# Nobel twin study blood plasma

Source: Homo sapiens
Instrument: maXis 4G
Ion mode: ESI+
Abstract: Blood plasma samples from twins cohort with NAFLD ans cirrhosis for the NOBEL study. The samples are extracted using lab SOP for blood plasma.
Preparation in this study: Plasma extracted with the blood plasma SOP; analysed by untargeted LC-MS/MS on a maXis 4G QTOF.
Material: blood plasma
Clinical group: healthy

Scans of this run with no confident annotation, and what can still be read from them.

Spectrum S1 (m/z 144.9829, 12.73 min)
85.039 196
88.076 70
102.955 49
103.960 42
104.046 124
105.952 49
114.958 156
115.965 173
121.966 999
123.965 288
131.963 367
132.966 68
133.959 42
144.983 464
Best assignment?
Reads as inorganic or metal-containing ion. Confidence 0.80.

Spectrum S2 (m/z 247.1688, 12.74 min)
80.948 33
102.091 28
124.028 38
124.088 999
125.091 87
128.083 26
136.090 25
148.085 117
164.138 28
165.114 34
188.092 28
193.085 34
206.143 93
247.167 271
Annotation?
Ion formula C12H19N6+; adduct and structure open. This scan alone may not settle the call. Confidence 0.95.
Fragment ions: 247.167 C12H19N6+ precursor | 206.143 C10H16N5+ (C2H3N lost) | 124.088 C6H10N3+ (C6H9N3 lost)

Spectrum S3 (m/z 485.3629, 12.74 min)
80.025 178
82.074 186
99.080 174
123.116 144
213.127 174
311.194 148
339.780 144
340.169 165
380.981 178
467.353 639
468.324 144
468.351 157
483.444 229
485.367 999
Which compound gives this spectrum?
Ion formula probably C31H49O4+.

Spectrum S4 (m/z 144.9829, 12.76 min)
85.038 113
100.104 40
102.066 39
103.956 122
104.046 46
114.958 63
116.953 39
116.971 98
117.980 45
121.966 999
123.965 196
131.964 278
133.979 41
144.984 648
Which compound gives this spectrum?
Reads as inorganic or metal-containing ion. Confidence 0.80.

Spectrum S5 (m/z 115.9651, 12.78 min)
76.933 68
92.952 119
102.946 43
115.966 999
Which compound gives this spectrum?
Reads as inorganic or metal-containing ion. This scan alone may not settle the call. Confidence 0.72.

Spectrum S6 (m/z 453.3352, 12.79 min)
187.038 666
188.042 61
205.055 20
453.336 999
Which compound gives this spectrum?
Ion formula probably C28H46NaO3+. Confidence 0.58.
Possible structures for C28H46O3 [M+Na]+ (probability): Cc1c(O)cc2c(c1C=O)OC(C)(CCCC(C)CCCC(C)CCCC(C)C)CC2 0.11 | Cc1cc(O)c(C=O)c2c1OC(C)(CCCC(C)CCCC(C)CCCC(C)C)CC2 0.10 | CC(=O)c1c(O)ccc2c1OC(C)(CCCC(C)CCCC(C)CCCC(C)C)CC2 0.06 | CC(=O)c1cc2c(cc1O)OC(C)(CCCC(C)CCCC(C)CCCC(C)C)CC2 0.04 | something else 0.69
Fragment ions: 453.336 C28H46NaO3+ precursor | 187.038 C9H8NaO3+

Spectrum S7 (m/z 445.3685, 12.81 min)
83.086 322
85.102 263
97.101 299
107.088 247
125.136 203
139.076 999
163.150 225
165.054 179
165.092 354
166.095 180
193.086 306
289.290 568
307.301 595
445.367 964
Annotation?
Ion formula C29H49O3+; adduct and structure open. This scan alone may not settle the call. Confidence 0.93.
Fragment ions: 445.367 C29H49O3+ precursor | 307.301 C21H39O+ (C8H10O2 lost) | 289.290 C21H37+ (C8H12O3 lost) | 193.086 C11H13O3+ | 165.092 C10H13O2+ | 163.150 C12H19+ | 139.076 C8H11O2+ | 97.101 C7H13+ | 85.102 C6H13+ | 83.086 C6H11+

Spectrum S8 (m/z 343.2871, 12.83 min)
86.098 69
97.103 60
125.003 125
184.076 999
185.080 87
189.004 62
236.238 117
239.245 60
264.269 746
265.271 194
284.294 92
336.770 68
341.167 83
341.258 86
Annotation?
By mass alone: 97.103 C7H13+.
